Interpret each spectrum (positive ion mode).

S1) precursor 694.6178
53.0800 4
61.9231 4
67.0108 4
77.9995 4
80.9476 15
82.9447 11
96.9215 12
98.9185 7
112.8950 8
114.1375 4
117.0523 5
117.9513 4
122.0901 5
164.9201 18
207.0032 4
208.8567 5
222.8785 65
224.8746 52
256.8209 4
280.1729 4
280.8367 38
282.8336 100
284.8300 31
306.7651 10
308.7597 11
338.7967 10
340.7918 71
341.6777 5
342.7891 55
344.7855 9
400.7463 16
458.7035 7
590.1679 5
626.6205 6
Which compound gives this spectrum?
Likely inorganic or metal-containing ion. Confidence 0.65. Eluted at 0.6 min.

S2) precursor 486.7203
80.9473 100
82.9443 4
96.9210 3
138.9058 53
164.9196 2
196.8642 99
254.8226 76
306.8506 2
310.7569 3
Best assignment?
Likely inorganic or metal-containing ion. Confidence 0.80. Eluted at 0.6 min.

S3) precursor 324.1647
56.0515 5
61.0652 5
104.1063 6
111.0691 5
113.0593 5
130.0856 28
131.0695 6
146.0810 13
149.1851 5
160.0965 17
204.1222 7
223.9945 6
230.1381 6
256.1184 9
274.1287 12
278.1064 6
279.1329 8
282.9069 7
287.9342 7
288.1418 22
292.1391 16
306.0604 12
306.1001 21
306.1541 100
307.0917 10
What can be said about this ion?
Best ion formula, uncertain: C13H26NO8+. Confidence 0.58. Eluted at 0.8 min.
Peaks: m/z 306.1541 C13H24NO7+ (loss of H2O) | m/z 288.1418 C13H22NO6+ (loss of 2 H2O) | m/z 230.1381 C11H20NO4+ (loss of C2H6O4) | m/z 204.1222 C9H18NO4+ | m/z 160.0965 C7H14NO3+ | m/z 146.0810 C6H12NO3+ | m/z 131.0695 C6H11O3+ | m/z 130.0856 C6H12NO2+ | m/z 113.0593 C6H9O2+ | m/z 104.1063 C5H14NO+ | m/z 61.0652 C3H9O+

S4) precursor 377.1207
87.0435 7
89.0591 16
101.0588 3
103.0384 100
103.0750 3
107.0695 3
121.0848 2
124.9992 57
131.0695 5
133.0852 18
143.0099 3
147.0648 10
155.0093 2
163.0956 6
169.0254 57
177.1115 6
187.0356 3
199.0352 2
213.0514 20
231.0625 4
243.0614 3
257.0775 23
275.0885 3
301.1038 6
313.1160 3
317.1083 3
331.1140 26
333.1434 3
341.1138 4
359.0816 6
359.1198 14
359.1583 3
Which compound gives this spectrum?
Losses from the precursor: CH2O2 to 331.1140. Fragments with one fitting formula: 163.0956 C7H15O4+, 147.0648 C6H11O4+, 103.0384 C4H7O3+, 89.0591 C4H9O2+, 87.0435 C4H7O2+. Often a marker: 89.0591 (polyethylene glycol unit); isomers are possible. Formula candidates: C17H22NaO8+ 0.39. Eluted at 1.9 min.

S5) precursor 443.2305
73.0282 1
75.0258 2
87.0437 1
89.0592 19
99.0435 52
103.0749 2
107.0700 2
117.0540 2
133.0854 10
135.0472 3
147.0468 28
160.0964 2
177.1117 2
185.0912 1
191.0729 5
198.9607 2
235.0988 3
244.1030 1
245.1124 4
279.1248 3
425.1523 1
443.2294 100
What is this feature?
Fragments with one fitting formula: 99.0435 C5H7O2+, 89.0592 C4H9O2+. Often a marker: 89.0592 (polyethylene glycol unit); isomers are possible. Eluted at 2.7 min.

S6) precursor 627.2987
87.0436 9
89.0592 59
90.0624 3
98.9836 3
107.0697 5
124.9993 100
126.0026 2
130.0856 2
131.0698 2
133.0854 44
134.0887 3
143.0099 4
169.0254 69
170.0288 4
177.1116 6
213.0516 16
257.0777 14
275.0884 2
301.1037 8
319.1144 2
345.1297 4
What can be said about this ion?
Ion C24H52O16P+, likely [M+H]+ of C24H51O16P; structure open. Confidence 0.89. Eluted at 3.5 min.
Peaks: m/z 301.1037 C10H22O8P+ | m/z 257.0777 C8H18O7P+ | m/z 213.0516 C6H14O6P+ | m/z 177.1116 C8H17O4+ | m/z 169.0254 C4H10O5P+ | m/z 124.9993 C2H6O4P+ | m/z 107.0697 C4H11O3+ | m/z 89.0592 C4H9O2+ | m/z 87.0436 C4H7O2+
Chance of each structure for C24H51O16P [M+H]+: O=P(O)(OCCOCCOCCOCCOCCOCCO)OCCOCCOCCOCCOCCOCCO (in silico): 7% | O=P(O)(O)OCCOCCOCCOCCOCCOCCOCCOCCOCCOCCOCCOCCO (in silico): 7% | something else: 86%

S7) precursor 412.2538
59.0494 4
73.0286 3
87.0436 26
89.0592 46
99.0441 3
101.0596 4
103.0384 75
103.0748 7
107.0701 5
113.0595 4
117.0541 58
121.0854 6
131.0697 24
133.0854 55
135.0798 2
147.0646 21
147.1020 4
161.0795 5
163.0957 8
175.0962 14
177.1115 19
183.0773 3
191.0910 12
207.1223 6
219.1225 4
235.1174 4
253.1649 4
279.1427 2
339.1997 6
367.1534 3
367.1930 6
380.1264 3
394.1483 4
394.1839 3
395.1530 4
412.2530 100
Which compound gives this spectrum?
Best ion formula, uncertain: C18H38NO9+. Another ion of the same compound would help confirm this. Confidence 0.81. Eluted at 4.0 min.
Peaks: m/z 412.2530 C18H38NO9+ (precursor) | m/z 367.1930 C16H31O9+ (loss of C2H7N) | m/z 339.1997 C15H31O8+ (loss of C3H7NO) | m/z 235.1174 C10H19O6+ | m/z 219.1225 C10H19O5+ | m/z 207.1223 C9H19O5+ | m/z 191.0910 C8H15O5+ | m/z 177.1115 C8H17O4+ | m/z 175.0962 C8H15O4+ | m/z 163.0957 C7H15O4+ | m/z 161.0795 C7H13O4+ | m/z 147.0646 C6H11O4+ | m/z 131.0697 C6H11O3+ | m/z 121.0854 C5H13O3+ | m/z 117.0541 C5H9O3+ | m/z 113.0595 C6H9O2+ | m/z 107.0701 C4H11O3+ | m/z 103.0748 C5H11O2+ | m/z 103.0384 C4H7O3+ | m/z 101.0596 C5H9O2+ | m/z 99.0441 C5H7O2+ | m/z 89.0592 C4H9O2+ | m/z 87.0436 C4H7O2+ | m/z 59.0494 C3H7O+

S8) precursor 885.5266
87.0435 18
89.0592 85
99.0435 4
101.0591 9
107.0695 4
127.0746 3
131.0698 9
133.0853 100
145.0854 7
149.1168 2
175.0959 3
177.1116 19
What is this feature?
Fragments with one fitting formula: 145.0854 C7H13O3+, 131.0698 C6H11O3+, 101.0591 C5H9O2+, 89.0592 C4H9O2+, 87.0435 C4H7O2+. Often a marker: 89.0592 (polyethylene glycol unit); isomers are possible. Eluted at 4.6 min.

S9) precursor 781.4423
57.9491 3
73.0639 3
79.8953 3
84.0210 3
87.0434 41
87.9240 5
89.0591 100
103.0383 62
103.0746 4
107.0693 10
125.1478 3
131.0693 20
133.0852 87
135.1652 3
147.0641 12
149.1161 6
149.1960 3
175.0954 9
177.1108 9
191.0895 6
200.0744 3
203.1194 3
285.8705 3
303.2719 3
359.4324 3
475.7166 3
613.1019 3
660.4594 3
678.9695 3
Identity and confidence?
Fragments with one fitting formula: 149.1161 C7H17O3+, 131.0693 C6H11O3+, 107.0693 C4H11O3+, 103.0383 C4H7O3+, 89.0591 C4H9O2+, 87.0434 C4H7O2+. Often a marker: 89.0591 (polyethylene glycol unit); isomers are possible. Eluted at 4.7 min.

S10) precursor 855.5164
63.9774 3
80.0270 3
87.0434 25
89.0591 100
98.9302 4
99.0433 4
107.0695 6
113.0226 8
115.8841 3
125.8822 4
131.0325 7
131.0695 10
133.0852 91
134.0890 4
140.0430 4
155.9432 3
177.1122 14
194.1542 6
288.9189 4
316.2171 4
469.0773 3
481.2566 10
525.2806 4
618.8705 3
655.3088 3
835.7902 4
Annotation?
Best ion formula, uncertain: C38H79O20+. Confidence 0.54. Eluted at 4.9 min.
Peaks: m/z 177.1122 C8H17O4+ | m/z 131.0695 C6H11O3+ | m/z 131.0325 C5H7O4+ | m/z 113.0226 C5H5O3+ | m/z 107.0695 C4H11O3+ | m/z 89.0591 C4H9O2+ | m/z 87.0434 C4H7O2+
Chance of each structure for C38H78O20 [M+H]+: OCCOCCOCCOCCOCCOCCOCCOCCOCCOCCOCCOCCOCCOCCOCCOCCOCCOCCOCCO: 39% | something else: 61%

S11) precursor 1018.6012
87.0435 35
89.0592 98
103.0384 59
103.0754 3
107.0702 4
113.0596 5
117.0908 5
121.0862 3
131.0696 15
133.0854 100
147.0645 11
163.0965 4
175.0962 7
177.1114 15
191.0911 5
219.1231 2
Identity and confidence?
Fragments with one fitting formula: 147.0645 C6H11O4+, 131.0696 C6H11O3+, 117.0908 C6H13O2+, 103.0384 C4H7O3+, 89.0592 C4H9O2+, 87.0435 C4H7O2+. Often a marker: 89.0592 (polyethylene glycol unit); isomers are possible. Eluted at 5.1 min.

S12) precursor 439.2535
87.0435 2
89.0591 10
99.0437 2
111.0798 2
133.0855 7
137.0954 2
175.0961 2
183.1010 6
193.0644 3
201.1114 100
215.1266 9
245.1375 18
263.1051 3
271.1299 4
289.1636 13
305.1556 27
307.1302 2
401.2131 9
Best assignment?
Fragments with one fitting formula: 89.0591 C4H9O2+. Eluted at 5.2 min.

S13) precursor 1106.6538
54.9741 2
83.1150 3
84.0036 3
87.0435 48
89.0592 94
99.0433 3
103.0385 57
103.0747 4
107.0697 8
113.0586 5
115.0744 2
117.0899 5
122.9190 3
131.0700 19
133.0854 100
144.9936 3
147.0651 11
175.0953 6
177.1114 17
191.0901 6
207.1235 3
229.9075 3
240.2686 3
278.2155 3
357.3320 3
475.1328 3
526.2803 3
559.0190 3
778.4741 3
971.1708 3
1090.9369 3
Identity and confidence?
Ion C48H100NO26+, likely [2M+NH4]+ of C24H48O13; structure open. Class: Carboxylic acids and derivatives. Another ion of the same compound would help confirm this. Confidence 0.87. Eluted at 5.3 min.
Peaks: m/z 191.0901 C8H15O5+ | m/z 177.1114 C8H17O4+ | m/z 175.0953 C8H15O4+ | m/z 147.0651 C6H11O4+ | m/z 131.0700 C6H11O3+ | m/z 117.0899 C6H13O2+ | m/z 113.0586 C6H9O2+ | m/z 107.0697 C4H11O3+ | m/z 103.0747 C5H11O2+ | m/z 103.0385 C4H7O3+ | m/z 89.0592 C4H9O2+ | m/z 87.0435 C4H7O2+

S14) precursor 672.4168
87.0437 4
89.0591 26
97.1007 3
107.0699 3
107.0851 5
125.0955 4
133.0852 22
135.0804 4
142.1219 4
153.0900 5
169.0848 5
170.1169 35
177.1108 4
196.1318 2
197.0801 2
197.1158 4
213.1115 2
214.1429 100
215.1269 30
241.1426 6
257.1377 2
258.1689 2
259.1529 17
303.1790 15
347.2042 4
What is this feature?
Formula candidates: C31H62NO14+ 0.85; C35H64NO7P2+ 0.12. Under C31H62NO14+: peaks explained: 303.1790 C15H27O6+, 259.1529 C13H23O5+, 241.1426 C13H21O4+, 215.1269 C11H19O4+, 214.1429 C11H20NO3+, 197.1158 C11H17O3+, 177.1108 C8H17O4+, 170.1169 C9H16NO2+, 169.0848 C9H13O3+, 153.0900 C9H13O2+, 125.0955 C8H13O+, 107.0851 C8H11+, 89.0591 C4H9O2+. Eluted at 5.5 min.

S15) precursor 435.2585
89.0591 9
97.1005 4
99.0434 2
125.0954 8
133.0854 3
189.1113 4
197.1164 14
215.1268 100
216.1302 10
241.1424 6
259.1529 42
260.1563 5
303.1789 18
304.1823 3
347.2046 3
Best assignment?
Ion C21H39O9+, likely [M+H]+ of C21H38O9; structure open. Confidence 0.87. Eluted at 5.7 min.
Peaks: m/z 303.1789 C15H27O6+ | m/z 259.1529 C13H23O5+ | m/z 241.1424 C13H21O4+ | m/z 215.1268 C11H19O4+ | m/z 197.1164 C11H17O3+ | m/z 125.0954 C8H13O+ | m/z 97.1005 C7H13+ | m/z 89.0591 C4H9O2+
Chance of each structure for C21H38O9 [M+H]+: O=C1CCCCCCCC(=O)OCCOCCOCCOCCOCCOCCO1 (in silico): 17% | something else: 83%

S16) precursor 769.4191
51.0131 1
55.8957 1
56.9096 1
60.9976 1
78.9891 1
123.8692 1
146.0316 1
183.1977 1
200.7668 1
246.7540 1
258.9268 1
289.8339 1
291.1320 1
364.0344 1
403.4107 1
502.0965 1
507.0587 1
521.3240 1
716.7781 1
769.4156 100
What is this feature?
Best ion formula, uncertain: C34H66NaO17+. Another ion of the same compound would help confirm this. Eluted at 5.9 min.

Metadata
Source given for the study: environmental samples
MS platform: LTQ Orbitrap Elite
Material: seawater or river water
Latitude and longitude as deposited: 32.58 N, 117.14 W
Setting: pier ocean water
Method: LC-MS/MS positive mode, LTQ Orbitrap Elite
Extract: PPL solid-phase extraction
Site: Imperial Beach
Data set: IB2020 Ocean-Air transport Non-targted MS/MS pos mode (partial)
